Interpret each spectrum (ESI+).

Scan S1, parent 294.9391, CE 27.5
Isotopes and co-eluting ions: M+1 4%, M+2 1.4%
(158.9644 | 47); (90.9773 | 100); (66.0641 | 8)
Reads as inorganic or metal-containing ion. Confidence 0.80. RT 924 s.

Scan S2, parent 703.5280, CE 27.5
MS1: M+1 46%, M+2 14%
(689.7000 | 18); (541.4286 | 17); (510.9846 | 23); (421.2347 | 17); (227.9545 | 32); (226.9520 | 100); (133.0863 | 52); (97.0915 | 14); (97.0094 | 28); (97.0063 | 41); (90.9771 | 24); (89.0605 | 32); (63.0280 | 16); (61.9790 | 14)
Composition C41H76KO6+; not identified further. This ion alone may not settle the call. Much of the strong signal is not assigned to this ion. RT 926 s.

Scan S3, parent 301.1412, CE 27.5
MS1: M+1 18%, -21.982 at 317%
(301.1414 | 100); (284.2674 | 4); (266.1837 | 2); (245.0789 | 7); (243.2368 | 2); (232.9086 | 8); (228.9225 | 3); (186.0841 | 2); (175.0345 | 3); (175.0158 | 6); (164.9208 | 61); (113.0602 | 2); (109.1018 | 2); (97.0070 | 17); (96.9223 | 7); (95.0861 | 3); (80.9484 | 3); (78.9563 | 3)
Composition C16H22NaO4+; not identified further. This ion alone may not settle the call. RT 923 s.

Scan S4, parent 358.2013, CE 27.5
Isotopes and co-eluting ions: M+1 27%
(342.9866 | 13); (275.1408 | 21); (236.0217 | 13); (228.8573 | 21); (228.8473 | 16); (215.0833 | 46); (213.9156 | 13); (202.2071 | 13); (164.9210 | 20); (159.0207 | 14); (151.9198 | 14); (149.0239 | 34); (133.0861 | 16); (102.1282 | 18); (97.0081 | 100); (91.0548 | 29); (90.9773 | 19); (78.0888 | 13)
Best ion formula, uncertain: C21H28NO4+. A better scan would help confirm this. Much of the strong signal is not assigned to this ion. RT 924 s.

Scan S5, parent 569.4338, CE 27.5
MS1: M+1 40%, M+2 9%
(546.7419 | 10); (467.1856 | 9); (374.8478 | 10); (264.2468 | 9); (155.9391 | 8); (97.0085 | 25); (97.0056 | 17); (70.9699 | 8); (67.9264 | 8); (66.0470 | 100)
[M+K]+ of C35H62O3; probably Irganox 1076, CCCCCCCCCCCCCCCCCCOC(=O)CCc1cc(C(C)(C)C)c(O)c(C(C)(C)C)c1 or a near isomer. Likely class: Fatty Acyls. This ion alone may not settle the call. Confidence 0.78. RT 924 s.
Peak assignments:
m/z 97.0056 C3H6KO+

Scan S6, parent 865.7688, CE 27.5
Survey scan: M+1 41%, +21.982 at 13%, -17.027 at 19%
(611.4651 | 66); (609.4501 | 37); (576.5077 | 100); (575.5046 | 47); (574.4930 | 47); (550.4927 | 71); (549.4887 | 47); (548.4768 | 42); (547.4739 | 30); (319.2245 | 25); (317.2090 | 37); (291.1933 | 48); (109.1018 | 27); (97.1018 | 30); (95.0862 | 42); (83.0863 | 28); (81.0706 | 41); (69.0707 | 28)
Composition C53H102NO7+; not identified further. What was isolated is the M+1 isotope of that ion. RT 924 s.

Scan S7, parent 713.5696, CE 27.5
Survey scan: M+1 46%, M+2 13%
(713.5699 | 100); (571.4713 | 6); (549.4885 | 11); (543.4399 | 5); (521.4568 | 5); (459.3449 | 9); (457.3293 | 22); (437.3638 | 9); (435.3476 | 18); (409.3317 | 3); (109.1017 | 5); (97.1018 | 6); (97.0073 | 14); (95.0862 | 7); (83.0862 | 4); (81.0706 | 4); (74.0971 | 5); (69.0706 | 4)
Best ion formula, uncertain: C43H78NaO6+. RT 923 s.
Peak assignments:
m/z 69.0706 C5H9+
m/z 81.0706 C6H9+
m/z 83.0862 C6H11+
m/z 95.0862 C7H11+
m/z 97.1018 C7H13+
m/z 109.1017 C8H13+
m/z 457.3293 C27H46NaO4+
m/z 459.3449 C27H48NaO4+
m/z 543.4399 C33H60NaO4+
m/z 571.4713 C35H64NaO4+
m/z 713.5699 C43H78NaO6+ (precursor)

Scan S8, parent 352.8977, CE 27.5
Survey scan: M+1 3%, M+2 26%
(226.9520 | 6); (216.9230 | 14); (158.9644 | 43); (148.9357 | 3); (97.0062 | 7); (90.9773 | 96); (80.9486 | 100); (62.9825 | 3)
Reads as inorganic or metal-containing ion. Confidence 0.80. RT 924 s.

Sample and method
Organism or sample type: Homo sapiens
Instrument: Thermo Q Exactive Orbitrap
Preparation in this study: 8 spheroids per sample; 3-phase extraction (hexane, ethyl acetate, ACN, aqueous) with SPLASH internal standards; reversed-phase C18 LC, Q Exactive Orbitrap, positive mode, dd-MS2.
Run details: time: day 12; extract: hexane phase; treatment: adipogenic differentiation cocktail; method: hexane phase; reversed phase C18; positive mode; material: Adipocyte spheroids; strain: TERT-hWA
Data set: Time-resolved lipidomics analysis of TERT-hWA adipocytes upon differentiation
